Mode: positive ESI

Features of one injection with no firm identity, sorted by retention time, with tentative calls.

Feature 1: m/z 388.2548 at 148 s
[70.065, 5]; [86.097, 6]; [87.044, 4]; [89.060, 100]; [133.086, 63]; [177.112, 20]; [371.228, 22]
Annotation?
Likely Octaethylene glycol, OCCOCCOCCOCCOCCOCCOCCOCCO (C16H34O9, [M+NH4]+). Likely class: Organooxygen compounds. Estimated probability 0.90.
Peaks: 87.044 = C4H7O2+ | 89.060 = C4H9O2+ | 133.086 = C6H13O3+ | 177.112 = C8H17O4+ | 371.228 = C16H35O9+ loss of NH3
Ranked candidates for C16H34O9 [M+NH4]+: Octaethylene glycol, OCCOCCOCCOCCOCCOCCOCCOCCO (0.90) | other (0.10)

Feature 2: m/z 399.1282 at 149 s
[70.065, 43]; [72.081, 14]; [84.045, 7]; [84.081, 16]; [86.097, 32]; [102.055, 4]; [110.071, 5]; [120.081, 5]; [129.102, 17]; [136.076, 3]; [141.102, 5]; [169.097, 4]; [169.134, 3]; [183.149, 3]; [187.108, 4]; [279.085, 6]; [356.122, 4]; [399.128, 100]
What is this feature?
Likely Riboflavin, Cc1cc2nc3c(=O)[nH]c(=O)nc-3n(CC(O)C(O)C(O)CO)c2cc1C (C17H20N4O6, [M+Na]+). Likely class: Pteridines and derivatives. Estimated probability 0.79.
Peaks: 70.065 = C4H8N+ | 72.081 = C4H10N+ | 84.045 = C4H6NO+ | 84.081 = C5H10N+ | 86.097 = C5H12N+ | 102.055 = C4H8NO2+ | 110.071 = C5H8N3+ | 120.081 = C8H10N+ | 129.102 = C6H13N2O+ | 136.076 = C8H10NO+ | 141.102 = C7H13N2O+ | 169.097 = C8H13N2O2+ | 169.134 = C9H17N2O+ | 187.108 = C8H15N2O3+ | 356.122 = C16H19N3NaO5+ loss of HNCO | 399.128 = C17H20N4NaO6+ precursor
Ranked candidates for C17H20N4O6 [M+Na]+: Riboflavin, Cc1cc2nc3c(=O)[nH]c(=O)nc-3n(CC(O)C(O)C(O)CO)c2cc1C (0.79) | other (0.21)

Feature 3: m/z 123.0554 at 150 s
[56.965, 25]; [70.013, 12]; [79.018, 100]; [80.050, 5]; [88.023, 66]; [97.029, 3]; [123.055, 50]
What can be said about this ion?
Ion C6H7N2O+, likely [M+H]+ of C6H6N2O; structure open.

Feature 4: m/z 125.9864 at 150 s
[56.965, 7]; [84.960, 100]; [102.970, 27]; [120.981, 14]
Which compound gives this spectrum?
Likely calcium adduct ion: CaC3H4NO2+. Estimated probability 0.65.

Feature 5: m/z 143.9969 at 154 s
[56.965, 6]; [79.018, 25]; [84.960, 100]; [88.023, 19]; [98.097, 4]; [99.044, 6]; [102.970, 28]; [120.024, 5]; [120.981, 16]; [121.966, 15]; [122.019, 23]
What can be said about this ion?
Likely inorganic or metal-containing ion. A better scan would help confirm this. Estimated probability 0.78.

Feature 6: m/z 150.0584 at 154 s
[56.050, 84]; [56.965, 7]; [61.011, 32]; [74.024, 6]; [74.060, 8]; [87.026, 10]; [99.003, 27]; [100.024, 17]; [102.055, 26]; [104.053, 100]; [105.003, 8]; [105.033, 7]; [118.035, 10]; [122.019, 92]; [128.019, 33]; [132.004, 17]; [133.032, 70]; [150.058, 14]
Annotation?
Likely Methionine, CSCCC(N)C(=O)O or a close isomer (C5H11NO2S, [M+H]+). Likely class: Carboxylic acids and derivatives. Estimated probability 0.72.
Peaks: 56.050 = C3H6N+ loss of C2H6O2S | 61.011 = C2H5S+ loss of C3H7NO2 | 74.024 = C2H4NO2+ loss of C3H8S | 74.060 = C3H8NO+ loss of C2H4OS | 87.026 = C4H7S+ loss of CH5NO2 | 102.055 = C4H8NO2+ loss of CH4S | 104.053 = C4H10NS+ loss of CH2O2 | 133.032 = C5H9O2S+ loss of NH3 | 150.058 = C5H12NO2S+ precursor
Ranked candidates for C5H11NO2S [M+H]+: Methionine, CSCCC(N)C(=O)O (0.46) | other (0.54)

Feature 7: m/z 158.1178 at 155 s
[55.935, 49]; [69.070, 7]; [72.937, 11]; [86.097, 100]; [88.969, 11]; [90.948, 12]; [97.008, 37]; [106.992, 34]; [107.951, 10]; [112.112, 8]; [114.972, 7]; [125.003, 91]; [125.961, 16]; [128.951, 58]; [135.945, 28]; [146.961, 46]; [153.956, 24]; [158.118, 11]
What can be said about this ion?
Ion formula C8H16NO2+; adduct and structure open. A better scan would help confirm this. Some main peaks are unassigned, so the spectrum may be mixed.

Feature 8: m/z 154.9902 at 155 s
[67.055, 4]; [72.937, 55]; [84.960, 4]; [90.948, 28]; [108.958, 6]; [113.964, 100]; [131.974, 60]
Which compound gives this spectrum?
Likely inorganic or metal-containing ion. Estimated probability 0.80.

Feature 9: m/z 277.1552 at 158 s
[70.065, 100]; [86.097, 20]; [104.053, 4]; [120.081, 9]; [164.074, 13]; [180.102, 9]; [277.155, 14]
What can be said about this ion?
Likely COC(=O)C(Cc1ccccc1)NC(=O)C1CCCN1 or a close isomer (C15H20N2O3, [M+H]+). Likely class: Carboxylic acids and derivatives. Estimated probability 0.75.
Peaks: 70.065 = C4H8N+ | 86.097 = C5H12N+ | 120.081 = C8H10N+ | 180.102 = C10H14NO2+ loss of C5H7NO | 277.155 = C15H21N2O3+ precursor
Ranked candidates for C15H20N2O3 [M+H]+: COC(=O)C(Cc1ccccc1)NC(=O)C1CCCN1 (0.75) | other (0.25)

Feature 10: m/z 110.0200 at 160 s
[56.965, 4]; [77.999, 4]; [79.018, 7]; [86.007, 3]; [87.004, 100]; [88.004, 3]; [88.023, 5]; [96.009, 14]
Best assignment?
Likely magnesium adduct ion: MgC2H4N3O+. A better scan would help confirm this. Estimated probability 0.90.

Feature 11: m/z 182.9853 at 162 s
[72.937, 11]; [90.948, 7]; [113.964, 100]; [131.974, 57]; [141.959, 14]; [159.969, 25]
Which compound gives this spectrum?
Likely inorganic or metal-containing ion. Estimated probability 0.80.

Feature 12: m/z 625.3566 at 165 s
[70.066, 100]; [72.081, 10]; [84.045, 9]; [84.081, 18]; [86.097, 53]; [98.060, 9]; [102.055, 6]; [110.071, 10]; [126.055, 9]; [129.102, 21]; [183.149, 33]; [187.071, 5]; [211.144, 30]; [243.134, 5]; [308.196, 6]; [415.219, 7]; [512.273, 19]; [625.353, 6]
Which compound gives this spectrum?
Ion C29H49N6O9+, likely [M+H]+ of C29H48N6O9; structure open. Likely class: Polypeptides. Estimated probability 0.89.
Peaks: 70.066 = C4H8N+ | 72.081 = C4H10N+ | 84.045 = C4H6NO+ | 84.081 = C5H10N+ | 86.097 = C5H12N+ | 98.060 = C5H8NO+ | 102.055 = C4H8NO2+ | 110.071 = C5H8N3+ | 126.055 = C6H8NO2+ | 129.102 = C6H13N2O+ | 183.149 = C10H19N2O+ | 187.071 = C7H11N2O4+ | 211.144 = C11H19N2O2+ | 243.134 = C11H19N2O4+ | 308.196 = C16H26N3O3+ | 415.219 = C18H31N4O7+ | 512.273 = C23H38N5O8+ | 625.353 = C29H49N6O9+ precursor

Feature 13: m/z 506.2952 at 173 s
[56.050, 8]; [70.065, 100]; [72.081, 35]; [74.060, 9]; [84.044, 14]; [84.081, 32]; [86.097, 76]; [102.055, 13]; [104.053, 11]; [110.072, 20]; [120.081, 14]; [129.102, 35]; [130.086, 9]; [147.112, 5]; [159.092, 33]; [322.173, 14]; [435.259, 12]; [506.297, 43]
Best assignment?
Ion formula probably C23H41N5NaO6+. This ion alone may not settle the call. Estimated probability 0.73.
Peaks: 56.050 = C3H6N+ | 70.065 = C4H8N+ | 72.081 = C4H10N+ | 74.060 = C3H8NO+ | 84.044 = C4H6NO+ | 84.081 = C5H10N+ | 86.097 = C5H12N+ | 102.055 = C4H8NO2+ | 110.072 = C5H8N3+ | 120.081 = C8H10N+ | 129.102 = C6H13N2O+ | 130.086 = C6H12NO2+ | 147.112 = C6H15N2O2+ | 159.092 = C10H11N2+ | 506.297 = C23H41N5NaO6+ precursor

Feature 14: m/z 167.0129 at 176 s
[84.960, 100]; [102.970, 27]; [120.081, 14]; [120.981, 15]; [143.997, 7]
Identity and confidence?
Likely calcium adduct ion: CaC5H7N2O2+. Estimated probability 0.86.

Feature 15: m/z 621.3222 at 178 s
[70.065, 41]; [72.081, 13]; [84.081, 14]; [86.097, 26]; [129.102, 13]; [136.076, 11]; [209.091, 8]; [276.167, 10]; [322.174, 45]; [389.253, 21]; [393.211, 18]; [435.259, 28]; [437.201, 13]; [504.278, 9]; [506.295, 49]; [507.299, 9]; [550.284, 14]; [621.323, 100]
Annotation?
Ion C27H46N6NaO9+, likely [M+Na]+ of C27H46N6O9; structure open. Likely class: Polypeptides. Estimated probability 0.89.
Peaks: 70.065 = C4H8N+ | 72.081 = C4H10N+ | 84.081 = C5H10N+ | 86.097 = C5H12N+ | 129.102 = C6H13N2O+ | 136.076 = C8H10NO+ | 276.167 = C10H22N5O4+ | 504.278 = C23H39N5NaO6+ | 506.295 = C23H41N5NaO6+ | 550.284 = C24H41N5NaO8+ loss of C3H5NO | 621.323 = C27H46N6NaO9+ precursor
